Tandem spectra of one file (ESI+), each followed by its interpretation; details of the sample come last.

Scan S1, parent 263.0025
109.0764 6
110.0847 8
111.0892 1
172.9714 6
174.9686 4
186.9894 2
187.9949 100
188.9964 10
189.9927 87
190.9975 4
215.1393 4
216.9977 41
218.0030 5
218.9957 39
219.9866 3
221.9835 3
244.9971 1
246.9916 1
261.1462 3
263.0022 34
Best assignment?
Losses from the precursor: CH2O2 to 216.9977. No confident formula. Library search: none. Retention time: 0.4 min.

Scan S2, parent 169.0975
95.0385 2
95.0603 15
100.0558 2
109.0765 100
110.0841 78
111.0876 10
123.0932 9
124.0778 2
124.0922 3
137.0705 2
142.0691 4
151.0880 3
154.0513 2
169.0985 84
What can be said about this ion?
Ion C8H13N2O2+, likely [M+H]+ of C8H12N2O2; structure open. Retention time: 0.4 min.
Peak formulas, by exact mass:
- 95.0603 C5H7N2+ loss of C3H6O2
- 109.0765 C6H9N2+ loss of C2H4O2
- 123.0932 C7H11N2+ loss of CH2O2
- 169.0985 C8H13N2O2+ precursor

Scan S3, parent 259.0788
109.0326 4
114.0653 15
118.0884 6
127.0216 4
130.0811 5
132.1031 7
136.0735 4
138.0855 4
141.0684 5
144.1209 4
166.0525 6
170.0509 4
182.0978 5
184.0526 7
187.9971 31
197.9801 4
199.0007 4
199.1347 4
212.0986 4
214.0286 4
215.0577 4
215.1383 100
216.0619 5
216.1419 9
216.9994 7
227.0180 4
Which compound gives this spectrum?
Small ions: 114.0653 C4H8N3O+. No confident formula. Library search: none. Retention time: 0.5 min.

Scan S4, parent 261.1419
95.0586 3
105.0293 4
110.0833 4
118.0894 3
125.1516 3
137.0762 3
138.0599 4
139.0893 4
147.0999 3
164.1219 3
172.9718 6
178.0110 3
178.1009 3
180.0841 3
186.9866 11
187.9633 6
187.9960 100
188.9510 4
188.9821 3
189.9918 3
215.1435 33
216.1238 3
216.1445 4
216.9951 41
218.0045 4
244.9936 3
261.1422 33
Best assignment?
Best ion formula, uncertain: C11H21N2O5+. This spectrum alone may not be enough to confirm it. Some main peaks are unassigned, so the spectrum may be mixed. Retention time: 0.8 min.

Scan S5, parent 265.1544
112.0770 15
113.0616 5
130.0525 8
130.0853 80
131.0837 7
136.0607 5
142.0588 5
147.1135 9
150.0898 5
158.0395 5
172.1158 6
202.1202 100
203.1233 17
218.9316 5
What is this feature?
Best ion formula, uncertain: C14H21N2O3+. A better scan would help confirm this. Some main peaks are unassigned, so the spectrum may be mixed. Retention time: 1.3 min.

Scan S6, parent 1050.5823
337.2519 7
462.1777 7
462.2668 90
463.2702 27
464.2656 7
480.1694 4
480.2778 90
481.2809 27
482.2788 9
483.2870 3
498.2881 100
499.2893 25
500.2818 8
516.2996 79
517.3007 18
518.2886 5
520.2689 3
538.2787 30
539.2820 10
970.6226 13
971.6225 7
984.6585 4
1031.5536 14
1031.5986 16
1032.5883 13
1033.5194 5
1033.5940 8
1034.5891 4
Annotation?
Best ion formula, uncertain: C52H92NO16S2+. Another ion of the same compound would help confirm this. Retention time: 4.0 min.
Peak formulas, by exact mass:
- 337.2519 C24H33O+

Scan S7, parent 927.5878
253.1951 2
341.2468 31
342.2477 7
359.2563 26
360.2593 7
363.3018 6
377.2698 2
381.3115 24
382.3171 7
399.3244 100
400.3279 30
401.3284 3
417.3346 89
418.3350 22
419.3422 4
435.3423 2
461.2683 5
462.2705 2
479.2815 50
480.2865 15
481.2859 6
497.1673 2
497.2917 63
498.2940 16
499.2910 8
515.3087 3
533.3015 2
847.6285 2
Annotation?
Best ion formula, uncertain: C52H83N2O12+. A better scan would help confirm this. Retention time: 4.6 min.
Peak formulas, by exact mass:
- 363.3018 C22H39N2O2+
- 381.3115 C22H41N2O3+
- 479.2815 C30H39O5+
- 497.2917 C30H41O6+
Chance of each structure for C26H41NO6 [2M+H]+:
- 7-oxo-glycodeoxycholate, CC(CCC(=O)NCC(=O)O)C1CCC2C3C(=O)CC4CC(O)CCC4(C)C3CC(O)C12C 0.30
- none of these 0.70

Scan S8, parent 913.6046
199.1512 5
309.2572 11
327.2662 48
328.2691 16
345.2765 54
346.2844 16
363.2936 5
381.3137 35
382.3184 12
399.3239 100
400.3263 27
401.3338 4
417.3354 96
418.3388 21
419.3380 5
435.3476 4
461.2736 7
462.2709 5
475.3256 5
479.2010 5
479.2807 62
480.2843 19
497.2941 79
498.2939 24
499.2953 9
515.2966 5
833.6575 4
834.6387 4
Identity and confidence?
Best ion formula, uncertain: C52H85N2O11+. A better scan would help confirm this. Retention time: 4.7 min.
Peak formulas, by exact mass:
- 345.2765 C18H37N2O4+
- 462.2709 C22H40NO9+
- 498.2939 C22H44NO11+
- 515.2966 C25H43N2O9+
Chance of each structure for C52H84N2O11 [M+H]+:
- CC(CCC(=O)NCC(=O)OC1CCC2(C)C(C1)CC(O)C1C2CC(O)C2(C)C(C(C)CCC(=O)NCC(=O)O)CCC12)C1CCC2C3C(O)CC4CC(O)CCC4(C)C3CC(O)C12C 0.32
- none of these 0.68

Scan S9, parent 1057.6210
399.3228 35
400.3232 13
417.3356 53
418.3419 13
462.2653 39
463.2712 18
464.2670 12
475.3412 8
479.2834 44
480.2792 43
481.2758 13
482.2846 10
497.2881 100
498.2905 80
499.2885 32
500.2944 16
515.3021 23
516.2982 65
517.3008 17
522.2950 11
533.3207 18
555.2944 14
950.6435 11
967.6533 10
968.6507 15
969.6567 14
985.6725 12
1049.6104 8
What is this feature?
Best ion formula, uncertain: C52H96N2NaO14P2+. Another ion of the same compound would help confirm this. Retention time: 4.7 min.

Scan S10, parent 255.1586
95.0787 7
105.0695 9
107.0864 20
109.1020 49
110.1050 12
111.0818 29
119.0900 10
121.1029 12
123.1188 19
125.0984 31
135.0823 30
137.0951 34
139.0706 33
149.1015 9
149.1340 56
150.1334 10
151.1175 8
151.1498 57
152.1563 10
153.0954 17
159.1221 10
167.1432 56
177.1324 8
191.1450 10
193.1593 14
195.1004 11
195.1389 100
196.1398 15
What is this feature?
Ion C14H23O4+, likely [M+H]+ of C14H22O4; structure open. Retention time: 4.8 min.
Peak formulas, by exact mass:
- 105.0695 C8H9+
- 107.0864 C8H11+
- 109.1020 C8H13+
- 111.0818 C7H11O+
- 121.1029 C9H13+
- 135.0823 C9H11O+
- 137.0951 C9H13O+
- 149.1340 C11H17+
- 151.1498 C11H19+
- 167.1432 C11H19O+ loss of C3H4O3
- 191.1450 C13H19O+ loss of CH2O2 + H2O
- 193.1593 C13H21O+ loss of CH2O3
- 195.1004 C11H15O3+ loss of C3H8O
- 195.1389 C12H19O2+ loss of C2H4O2

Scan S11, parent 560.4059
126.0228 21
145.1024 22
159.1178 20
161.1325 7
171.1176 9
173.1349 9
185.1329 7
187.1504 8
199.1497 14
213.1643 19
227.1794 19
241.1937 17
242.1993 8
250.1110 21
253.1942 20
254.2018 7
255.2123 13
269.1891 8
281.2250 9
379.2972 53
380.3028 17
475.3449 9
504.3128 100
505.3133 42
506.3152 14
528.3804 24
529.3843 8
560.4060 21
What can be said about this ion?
Losses from the precursor: CH4O to 528.3804. Small ions: 171.1176 C13H15+, 159.1178 C12H15+, 145.1024 C11H13+. No confident formula. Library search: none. Retention time: 4.8 min.

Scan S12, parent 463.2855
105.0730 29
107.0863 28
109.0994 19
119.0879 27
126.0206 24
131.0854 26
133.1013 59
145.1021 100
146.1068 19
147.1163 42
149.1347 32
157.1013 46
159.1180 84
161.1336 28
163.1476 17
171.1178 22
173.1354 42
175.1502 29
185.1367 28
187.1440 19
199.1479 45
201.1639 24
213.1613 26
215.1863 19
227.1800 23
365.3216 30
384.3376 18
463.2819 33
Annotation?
Small ions: 171.1178 C13H15+, 161.1336 C12H17+, 159.1180 C12H15+, 145.1021 C11H13+, 107.0863 C8H11+. Candidate ion formulas, none certain: C27H43O4S+ 0.16. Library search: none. Retention time: 4.8 min.

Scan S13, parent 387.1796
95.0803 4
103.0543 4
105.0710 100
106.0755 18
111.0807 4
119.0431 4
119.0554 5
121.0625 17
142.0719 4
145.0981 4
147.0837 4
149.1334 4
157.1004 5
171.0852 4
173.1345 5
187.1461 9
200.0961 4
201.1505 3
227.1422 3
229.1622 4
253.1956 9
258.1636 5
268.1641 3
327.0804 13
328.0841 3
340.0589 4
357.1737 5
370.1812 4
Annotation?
[M+H]+ of C22H26O6; best candidate, uncertain: Cc1ccc(C2OC3COC(c4ccc(C)cc4)OC3C(C(O)CO)O2)cc1. Retention time: 5.0 min.
Peak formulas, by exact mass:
- 103.0543 C8H7+
- 105.0710 C8H9+
- 157.1004 C12H13+
- 173.1345 C13H17+
- 253.1956 C19H25+
- 357.1737 C21H25O5+ loss of CH2O
Chance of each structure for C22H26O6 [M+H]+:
- Cc1ccc(C2OC3COC(c4ccc(C)cc4)OC3C(C(O)CO)O2)cc1 0.54
- none of these 0.46

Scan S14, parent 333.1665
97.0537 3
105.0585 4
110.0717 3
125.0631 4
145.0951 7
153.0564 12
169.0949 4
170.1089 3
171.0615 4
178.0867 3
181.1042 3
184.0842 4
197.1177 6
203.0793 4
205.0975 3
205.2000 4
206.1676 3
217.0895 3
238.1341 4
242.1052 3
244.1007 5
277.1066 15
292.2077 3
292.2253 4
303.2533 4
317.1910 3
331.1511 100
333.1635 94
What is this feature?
Losses from the precursor: C4H8 to 277.1066. No confident formula. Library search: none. Retention time: 5.1 min.

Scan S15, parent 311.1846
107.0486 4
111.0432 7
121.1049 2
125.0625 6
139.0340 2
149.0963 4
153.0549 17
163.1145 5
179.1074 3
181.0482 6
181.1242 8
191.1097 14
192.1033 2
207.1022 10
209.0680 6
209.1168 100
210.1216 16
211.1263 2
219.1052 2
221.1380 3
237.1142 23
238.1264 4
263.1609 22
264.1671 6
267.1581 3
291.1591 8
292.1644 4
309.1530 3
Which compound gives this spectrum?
Ion C17H27O5+, likely [M+H]+ of C17H26O5; structure open. Retention time: 5.1 min.
Peak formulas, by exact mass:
- 107.0486 C7H7O+
- 111.0432 C6H7O2+
- 149.0963 C10H13O+
- 153.0549 C8H9O3+
- 181.1242 C11H17O2+
- 207.1022 C12H15O3+
- 209.1168 C12H17O3+
- 237.1142 C13H17O4+ loss of C4H10O

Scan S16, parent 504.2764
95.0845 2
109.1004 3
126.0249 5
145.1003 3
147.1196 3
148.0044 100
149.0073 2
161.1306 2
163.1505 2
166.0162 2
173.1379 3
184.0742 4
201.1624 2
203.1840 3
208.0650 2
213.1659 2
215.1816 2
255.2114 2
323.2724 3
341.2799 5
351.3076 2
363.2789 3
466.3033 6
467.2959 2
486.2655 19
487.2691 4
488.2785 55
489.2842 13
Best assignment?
Ion C26H43NNaO5S+, likely [M+Na]+ of C26H43NO5S; structure open. Likely class: Steroids and steroid derivatives. Retention time: 5.2 min.
Peak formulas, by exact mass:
- 341.2799 C22H38NaO+
- 486.2655 C26H41NNaO4S+ loss of H2O
Chance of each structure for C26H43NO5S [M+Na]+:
- CC(CCC(=O)NCCS(=O)(=O)O)C1CCC2C3CCC4CC(=O)CCC4(C)C3CCC12C (in silico) 0.09
- CC(CCC(=O)NCCS(=O)(=O)O)C1CCC2C3CCC4CCCCC4(C)C3CC(=O)C12C (in silico) 0.03
- none of these 0.88

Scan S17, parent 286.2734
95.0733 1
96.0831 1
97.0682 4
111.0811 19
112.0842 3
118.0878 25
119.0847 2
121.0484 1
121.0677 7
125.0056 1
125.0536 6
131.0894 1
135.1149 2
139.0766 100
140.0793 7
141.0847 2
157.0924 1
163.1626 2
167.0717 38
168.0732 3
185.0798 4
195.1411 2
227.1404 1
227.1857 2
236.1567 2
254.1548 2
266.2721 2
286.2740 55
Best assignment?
Composition C17H36NO2+; not identified further. A better scan would help confirm this. Retention time: 5.4 min.

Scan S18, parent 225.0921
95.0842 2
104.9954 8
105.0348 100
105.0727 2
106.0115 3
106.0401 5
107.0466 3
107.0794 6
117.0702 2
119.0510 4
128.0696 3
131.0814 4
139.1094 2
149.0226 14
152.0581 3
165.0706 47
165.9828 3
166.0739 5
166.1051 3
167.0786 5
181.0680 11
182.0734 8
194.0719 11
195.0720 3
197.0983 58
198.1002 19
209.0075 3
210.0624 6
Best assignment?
Losses from the precursor: CO to 197.0983, C2H4O2 to 165.0706. Candidate ion formulas, none certain: C15H13O2+ 0.62. Assuming C15H13O2+: main product ions: 197.0983 C14H13O+, 165.0706 C13H9+, 105.0348 C7H5O+. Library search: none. Retention time: 5.4 min.

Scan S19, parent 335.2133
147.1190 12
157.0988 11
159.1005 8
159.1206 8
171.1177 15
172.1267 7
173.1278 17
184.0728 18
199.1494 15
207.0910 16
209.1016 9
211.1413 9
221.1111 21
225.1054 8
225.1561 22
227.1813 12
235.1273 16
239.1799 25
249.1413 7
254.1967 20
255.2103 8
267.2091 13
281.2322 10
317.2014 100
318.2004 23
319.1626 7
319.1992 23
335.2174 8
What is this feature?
Small ions: 171.1177 C13H15+. Candidate ion formulas, none certain: C21H32ClO+ 0.15. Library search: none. Retention time: 5.5 min.

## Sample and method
Source given for the study: animalia
Instrument: maXis
Preparation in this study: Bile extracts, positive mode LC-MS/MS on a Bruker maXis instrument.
Method: positive mode LC-MS/MS, maXis
Material: bile
Data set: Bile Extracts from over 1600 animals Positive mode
Keywords: Bile Acids, Animals, Bile Salts
